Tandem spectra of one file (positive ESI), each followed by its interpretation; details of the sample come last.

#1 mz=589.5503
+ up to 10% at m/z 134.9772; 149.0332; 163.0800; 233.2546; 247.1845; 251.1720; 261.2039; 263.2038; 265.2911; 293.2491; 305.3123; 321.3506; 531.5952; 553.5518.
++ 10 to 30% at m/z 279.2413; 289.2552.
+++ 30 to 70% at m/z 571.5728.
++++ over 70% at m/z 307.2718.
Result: Composition C39H73O3+; not identified further. A better scan would help confirm this. Elutes at 3635 s.

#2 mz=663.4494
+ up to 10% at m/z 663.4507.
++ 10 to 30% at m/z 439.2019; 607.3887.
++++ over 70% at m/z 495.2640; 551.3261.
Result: [M+H]+ of C42H63O4P; probably Tris(2,4-di-tert-butylphenyl)phosphate, CC(C)(C)c1ccc(OP(=O)(Oc2ccc(C(C)(C)C)cc2C(C)(C)C)Oc2ccc(C(C)(C)C)cc2C(C)(C)C)c(C(C)(C)C)c1 or a near isomer. Elutes at 3588 s.
Chance of each structure for C42H63O4P [M+H]+: Tris(2,4-di-tert-butylphenyl)phosphate, CC(C)(C)c1ccc(OP(=O)(Oc2ccc(C(C)(C)C)cc2C(C)(C)C)Oc2ccc(C(C)(C)C)cc2C(C)(C)C)c(C(C)(C)C)c1, p=0.40; tris(3,5-ditert-butylphenyl) phosphate, CC(C)(C)c1cc(OP(=O)(Oc2cc(C(C)(C)C)cc(C(C)(C)C)c2)Oc2cc(C(C)(C)C)cc(C(C)(C)C)c2)cc(C(C)(C)C)c1, p=0.04; other, p=0.56
Peak assignments: 439.2019 C26H32O4P+; 495.2640 C30H40O4P+ (C12H24 lost); 551.3261 C34H48O4P+ (C8H16 lost); 607.3887 C38H56O4P+ (C4H8 lost); 663.4507 C42H64O4P+ precursor

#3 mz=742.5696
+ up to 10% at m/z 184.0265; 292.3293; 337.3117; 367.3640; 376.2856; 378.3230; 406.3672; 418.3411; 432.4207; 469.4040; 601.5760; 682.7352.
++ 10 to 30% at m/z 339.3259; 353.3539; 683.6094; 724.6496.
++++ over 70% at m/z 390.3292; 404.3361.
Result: Ion formula probably C42H81NO7P+. A better scan would help confirm this. Elutes at 3568 s.

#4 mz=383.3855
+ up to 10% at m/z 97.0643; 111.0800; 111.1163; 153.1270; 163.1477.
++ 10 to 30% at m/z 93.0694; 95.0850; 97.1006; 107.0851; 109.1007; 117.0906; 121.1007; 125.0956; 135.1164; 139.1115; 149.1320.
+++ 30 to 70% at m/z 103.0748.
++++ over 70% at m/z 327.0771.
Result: Likely formula C25H50O2 ([M+H]+, ion C25H51O2+). Elutes at 3591 s.
Chance of each structure for C25H50O2 [M+H]+: Methyl tetracosanoate, CCCCCCCCCCCCCCCCCCCCCCCC(=O)OC, p=0.38; other, p=0.62
Peak assignments: 93.0694 C7H9+; 95.0850 C7H11+; 97.0643 C6H9O+; 97.1006 C7H13+; 103.0748 C5H11O2+; 107.0851 C8H11+; 109.1007 C8H13+; 111.0800 C7H11O+; 111.1163 C8H15+; 117.0906 C6H13O2+; 121.1007 C9H13+; 125.0956 C8H13O+; 135.1164 C10H15+; 139.1115 C9H15O+; 149.1320 C11H17+; 153.1270 C10H17O+; 163.1477 C12H19+

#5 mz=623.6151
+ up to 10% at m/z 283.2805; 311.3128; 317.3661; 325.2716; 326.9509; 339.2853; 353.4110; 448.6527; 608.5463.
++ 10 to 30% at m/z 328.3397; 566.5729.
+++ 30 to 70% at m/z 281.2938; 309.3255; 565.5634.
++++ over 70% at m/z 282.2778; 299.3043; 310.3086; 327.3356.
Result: Ion formula probably C38H79N4O2+. A better scan would help confirm this. Elutes at 3621 s.
Chance of each structure for C38H78N4O2 [M+H]+: CCCCCCCCCCCCCCCC(=O)NCCNCCNCCNC(=O)CCCCCCCCCCCCCCC, p=0.27; other, p=0.73
Peak assignments: 281.2938 C18H37N2+; 282.2778 C18H36NO+; 299.3043 C18H39N2O+; 309.3255 C20H41N2+; 310.3086 C20H40NO+; 327.3356 C20H43N2O+; 565.5634 C36H73N2O2+ (C2H6N2 lost)

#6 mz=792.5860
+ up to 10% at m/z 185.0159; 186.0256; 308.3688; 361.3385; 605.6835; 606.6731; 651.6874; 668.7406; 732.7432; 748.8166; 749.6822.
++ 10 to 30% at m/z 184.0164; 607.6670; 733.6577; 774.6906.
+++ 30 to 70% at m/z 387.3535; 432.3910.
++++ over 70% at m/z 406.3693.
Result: Ion formula probably C46H83NO7P+. A better scan would help confirm this. Elutes at 3603 s.

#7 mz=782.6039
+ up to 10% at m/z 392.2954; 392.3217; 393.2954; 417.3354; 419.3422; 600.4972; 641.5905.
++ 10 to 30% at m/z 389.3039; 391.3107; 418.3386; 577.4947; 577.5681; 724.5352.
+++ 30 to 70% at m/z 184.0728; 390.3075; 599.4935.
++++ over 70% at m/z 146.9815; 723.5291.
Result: Ion formula probably C45H85NO7P+. A better scan would help confirm this. Elutes at 3604 s.
Peak assignments: 184.0728 C5H15NO4P+; 389.3039 C25H41O3+; 417.3354 C27H45O3+; 577.4947 C33H70O5P+; 577.5681 C42H73+; 723.5291 C42H76O7P+ (C3H9N lost)

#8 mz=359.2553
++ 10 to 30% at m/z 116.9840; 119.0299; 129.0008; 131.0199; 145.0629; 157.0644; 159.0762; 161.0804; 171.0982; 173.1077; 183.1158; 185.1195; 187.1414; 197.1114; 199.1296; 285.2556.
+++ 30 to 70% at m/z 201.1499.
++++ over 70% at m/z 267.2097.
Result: Ion formula probably C23H35O3+. Much of the strong signal is not assigned to this ion. Elutes at 3582 s.

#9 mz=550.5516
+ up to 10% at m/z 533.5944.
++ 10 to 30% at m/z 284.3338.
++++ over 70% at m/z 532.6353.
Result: Ion formula probably C36H72NO2+. Much of the strong signal is not assigned to this ion. Elutes at 3566 s.

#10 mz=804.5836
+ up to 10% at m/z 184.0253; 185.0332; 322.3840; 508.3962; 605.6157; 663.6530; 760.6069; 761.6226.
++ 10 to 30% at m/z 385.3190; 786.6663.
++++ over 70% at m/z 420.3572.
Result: Composition C47H83NO7P+; not identified further. A better scan would help confirm this. Elutes at 3634 s.
Peak assignments: 420.3572 C23H51NO3P+

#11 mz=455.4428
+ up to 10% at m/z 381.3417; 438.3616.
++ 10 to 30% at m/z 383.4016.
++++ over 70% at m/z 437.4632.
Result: Ion formula probably C29H59O3+. A better scan would help confirm this. Much of the strong signal is not assigned to this ion. Elutes at 3592 s.

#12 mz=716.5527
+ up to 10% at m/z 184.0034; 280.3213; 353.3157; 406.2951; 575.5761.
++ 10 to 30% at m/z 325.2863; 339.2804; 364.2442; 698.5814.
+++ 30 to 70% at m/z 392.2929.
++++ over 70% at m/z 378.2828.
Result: Composition C40H79NO7P+; not identified further. A better scan would help confirm this. Elutes at 3584 s.

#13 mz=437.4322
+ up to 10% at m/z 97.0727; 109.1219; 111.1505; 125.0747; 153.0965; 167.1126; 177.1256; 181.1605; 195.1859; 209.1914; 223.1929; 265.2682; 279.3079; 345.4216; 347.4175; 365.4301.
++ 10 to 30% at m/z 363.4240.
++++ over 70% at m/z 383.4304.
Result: Ion formula probably C29H57O2+. Another ion of the same compound would help confirm this. Much of the strong signal is not assigned to this ion. Elutes at 3590 s.

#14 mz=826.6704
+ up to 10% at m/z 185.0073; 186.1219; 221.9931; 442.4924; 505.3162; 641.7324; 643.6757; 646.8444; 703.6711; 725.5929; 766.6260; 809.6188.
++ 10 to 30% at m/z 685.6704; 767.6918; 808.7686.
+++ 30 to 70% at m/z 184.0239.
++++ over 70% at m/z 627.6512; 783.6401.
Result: Ion formula probably C48H92NO9+. A better scan would help confirm this. Elutes at 3629 s.

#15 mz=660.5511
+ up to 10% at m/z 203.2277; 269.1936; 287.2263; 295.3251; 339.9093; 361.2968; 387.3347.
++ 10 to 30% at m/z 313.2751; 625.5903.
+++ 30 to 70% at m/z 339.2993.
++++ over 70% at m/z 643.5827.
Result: Ion formula probably C41H74NO5+. A better scan would help confirm this. Much of the strong signal is not assigned to this ion. Elutes at 3572 s.

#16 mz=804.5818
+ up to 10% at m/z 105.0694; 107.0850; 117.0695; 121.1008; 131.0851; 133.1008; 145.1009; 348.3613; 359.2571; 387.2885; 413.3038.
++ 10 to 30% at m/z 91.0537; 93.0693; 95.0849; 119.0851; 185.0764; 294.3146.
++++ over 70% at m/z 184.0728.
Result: Ion formula probably C47H83NO7P+. Elutes at 3576 s.
Peak assignments: 91.0537 C7H7+; 93.0693 C7H9+; 95.0849 C7H11+; 105.0694 C8H9+; 107.0850 C8H11+; 117.0695 C9H9+; 119.0851 C9H11+; 121.1008 C9H13+; 131.0851 C10H11+; 133.1008 C10H13+; 145.1009 C11H13+; 184.0728 C5H15NO4P+; 294.3146 C20H40N+; 348.3613 C24H46N+; 359.2571 C23H35O3+; 387.2885 C25H39O3+; 413.3038 C27H41O3+

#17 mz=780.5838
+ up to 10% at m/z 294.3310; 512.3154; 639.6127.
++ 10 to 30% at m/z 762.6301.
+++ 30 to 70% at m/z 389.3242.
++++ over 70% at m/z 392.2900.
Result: Ion formula probably C45H83NO7P+. Elutes at 3633 s.
Peak assignments: 392.2900 C20H43NO4P+

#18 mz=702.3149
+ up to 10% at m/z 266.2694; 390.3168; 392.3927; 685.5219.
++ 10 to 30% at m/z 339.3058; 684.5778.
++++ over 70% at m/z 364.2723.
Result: Candidate ion formulas, none certain: C39H45FN3O8+ 0.81. The first would be C39H44FN3O8 as [M+H]+. Elutes at 3579 s.

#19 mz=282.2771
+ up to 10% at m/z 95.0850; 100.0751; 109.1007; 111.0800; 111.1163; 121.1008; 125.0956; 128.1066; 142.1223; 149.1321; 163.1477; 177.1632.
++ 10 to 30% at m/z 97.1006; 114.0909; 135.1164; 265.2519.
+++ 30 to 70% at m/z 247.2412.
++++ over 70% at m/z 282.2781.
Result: A weak lead: FA 18:1 amide, C18H35NO, [M+H]+. Elutes at 3606 s.
Peak assignments: 95.0850 C7H11+ (C11H25NO lost); 97.1006 C7H13+ (C11H23NO lost); 100.0751 C5H10NO+ (C13H26 lost); 109.1007 C8H13+ (C10H23NO lost); 111.0800 C7H11O+ (C11H25N lost); 111.1163 C8H15+ (C10H21NO lost); 114.0909 C6H12NO+ (C12H24 lost); 121.1008 C9H13+ (C9H23NO lost); 125.0956 C8H13O+ (C10H23N lost); 128.1066 C7H14NO+ (C11H22 lost); 135.1164 C10H15+ (C8H21NO lost); 142.1223 C8H16NO+ (C10H20 lost); 149.1321 C11H17+ (C7H19NO lost); 247.2412 C18H31+ (H2O + NH3 lost); 265.2519 C18H33O+ (NH3 lost); 282.2781 C18H36NO+ precursor

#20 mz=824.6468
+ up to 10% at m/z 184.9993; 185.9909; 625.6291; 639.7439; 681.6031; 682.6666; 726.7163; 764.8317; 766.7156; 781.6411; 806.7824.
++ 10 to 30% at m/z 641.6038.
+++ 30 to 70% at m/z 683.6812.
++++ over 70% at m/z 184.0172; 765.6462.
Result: Composition C48H91NO7P+; not identified further. A better scan would help confirm this. Elutes at 3601 s.

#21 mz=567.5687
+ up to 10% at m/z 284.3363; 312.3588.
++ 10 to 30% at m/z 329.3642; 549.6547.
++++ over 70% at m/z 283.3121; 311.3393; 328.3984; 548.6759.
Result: Ion formula probably C36H73N2O2+. The selected precursor is its M+2 isotope peak. Elutes at 3625 s.

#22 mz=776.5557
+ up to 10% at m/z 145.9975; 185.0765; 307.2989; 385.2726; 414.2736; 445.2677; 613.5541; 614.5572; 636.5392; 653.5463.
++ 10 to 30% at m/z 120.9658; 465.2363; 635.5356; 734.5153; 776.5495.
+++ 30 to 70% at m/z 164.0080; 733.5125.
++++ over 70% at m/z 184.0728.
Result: Ion formula probably C45H79NO7P+. A better scan would help confirm this. Elutes at 3565 s.
Peak assignments: 184.0728 C5H15NO4P+; 307.2989 C21H39O+; 385.2726 C25H37O3+; 465.2363 C25H38O6P+; 613.5541 C41H73O3+ (C4H6NO4P lost); 733.5125 C43H74O7P+ (C2H5N lost); 776.5495 C45H79NO7P+ precursor

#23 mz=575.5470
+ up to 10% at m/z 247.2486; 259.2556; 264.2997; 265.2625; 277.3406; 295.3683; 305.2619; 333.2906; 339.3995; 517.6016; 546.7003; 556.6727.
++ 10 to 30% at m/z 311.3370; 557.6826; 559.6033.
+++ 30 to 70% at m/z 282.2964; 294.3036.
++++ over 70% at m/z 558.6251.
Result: Composition C37H71N2O2+; not identified further. A better scan would help confirm this. Much of the strong signal is not assigned to this ion. Elutes at 3619 s.

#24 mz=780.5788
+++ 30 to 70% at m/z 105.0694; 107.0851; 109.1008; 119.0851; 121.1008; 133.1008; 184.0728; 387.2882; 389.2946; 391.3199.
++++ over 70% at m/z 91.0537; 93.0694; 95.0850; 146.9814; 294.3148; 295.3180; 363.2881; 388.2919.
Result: By mass alone: 133.1008 C10H13+, 121.1008 C9H13+, 119.0851 C9H11+, 109.1008 C8H13+, 107.0851 C8H11+, 105.0694 C8H9+, 95.0850 C7H11+, 93.0694 C7H9+, 91.0537 C7H7+. Possible markers: 91.0537 (benzyl or tropylium). Elutes at 3570 s.

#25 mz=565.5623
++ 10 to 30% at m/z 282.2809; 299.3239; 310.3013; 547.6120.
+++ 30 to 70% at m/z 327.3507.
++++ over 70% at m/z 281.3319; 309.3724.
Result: Composition C36H73N2O2+; not identified further. A better scan would help confirm this. Much of the strong signal is not assigned to this ion. Elutes at 3621 s.

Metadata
Sample origin: Homo sapiens
Instrument: LTQ Orbitrap Velos
Sample: material: Calu-3 2B4 cells; treatment: icMERS-CoV infection; method: lipidomics, positive mode; time: 24 hours
Data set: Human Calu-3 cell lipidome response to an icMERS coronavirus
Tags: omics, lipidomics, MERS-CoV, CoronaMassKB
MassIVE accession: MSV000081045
